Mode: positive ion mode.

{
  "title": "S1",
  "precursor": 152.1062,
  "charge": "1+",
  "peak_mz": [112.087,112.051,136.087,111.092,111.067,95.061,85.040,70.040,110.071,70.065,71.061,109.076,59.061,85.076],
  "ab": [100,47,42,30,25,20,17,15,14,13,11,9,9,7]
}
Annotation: Fragments with one fitting formula: 136.087 C7H10N3+, 112.087 C5H10N3+, 111.092 C6H11N2+, 111.067 C4H7N4+, 110.071 C5H8N3+, 109.076 C6H9N2+, 95.061 C5H7N2+, 70.065 C4H8N+. RT = 534 s

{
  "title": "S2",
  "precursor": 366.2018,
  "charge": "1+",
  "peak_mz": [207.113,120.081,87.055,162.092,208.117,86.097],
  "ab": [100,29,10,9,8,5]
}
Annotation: Fragments: 207.113 C11H15N2O2+, 162.092 C10H12NO+, 120.081 C8H10N+, 87.055 C3H7N2O+. C18H28N3O5+; most likely C18H27N3O5 as [M+H]+. No structure assigned. Likely class: Polypeptides. RT = 165 s.
Possible structures for C18H27N3O5 [M+H]+ (probability): Ser-Phe-Leu, CC(C)CC(NC(=O)C(Cc1ccccc1)NC(=O)C(N)CO)C(=O)O (20%); Ser-Phe-Ile, CCC(C)C(NC(=O)C(Cc1ccccc1)NC(=O)C(N)CO)C(=O)O (14%); none of these (66%)

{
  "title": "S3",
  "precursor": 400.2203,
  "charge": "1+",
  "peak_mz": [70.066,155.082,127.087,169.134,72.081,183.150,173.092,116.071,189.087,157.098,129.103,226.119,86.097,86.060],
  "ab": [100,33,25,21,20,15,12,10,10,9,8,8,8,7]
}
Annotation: Fragments: 169.134 C9H17N2O+, 155.082 C7H11N2O2+, 127.087 C6H11N2O+, 70.066 C4H8N+. Ion formula probably C17H30N5O6+. RT = 37 s

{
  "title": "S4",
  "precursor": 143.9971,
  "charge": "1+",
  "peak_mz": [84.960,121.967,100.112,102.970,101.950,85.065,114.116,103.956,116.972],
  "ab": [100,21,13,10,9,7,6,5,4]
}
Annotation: Unassigned. RT = 238 s

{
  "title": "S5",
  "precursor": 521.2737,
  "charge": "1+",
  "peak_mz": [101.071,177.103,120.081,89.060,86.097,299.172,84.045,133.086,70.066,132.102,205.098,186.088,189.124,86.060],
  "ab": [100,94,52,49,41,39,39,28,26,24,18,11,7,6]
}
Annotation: Fragment formulas: 177.103 C10H13N2O+, 101.071 C4H9N2O+. [M+H]+ of C24H36N6O7; a weak lead is CC(C)CC(NC(=O)C(Cc1ccccc1)NC(=O)CNC(=O)C(CCC(N)=O)NC(=O)CN)C(=O)O or something close to it. RT = 162 s

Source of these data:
Species: Homo sapiens
Instrument: Q Exactive
Preparation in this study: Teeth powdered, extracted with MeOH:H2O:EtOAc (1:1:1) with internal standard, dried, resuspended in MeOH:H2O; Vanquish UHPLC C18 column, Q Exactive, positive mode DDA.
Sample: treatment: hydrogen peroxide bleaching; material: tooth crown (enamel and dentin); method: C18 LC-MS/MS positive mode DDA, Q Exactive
Title: phase 3 300 human teeth samples
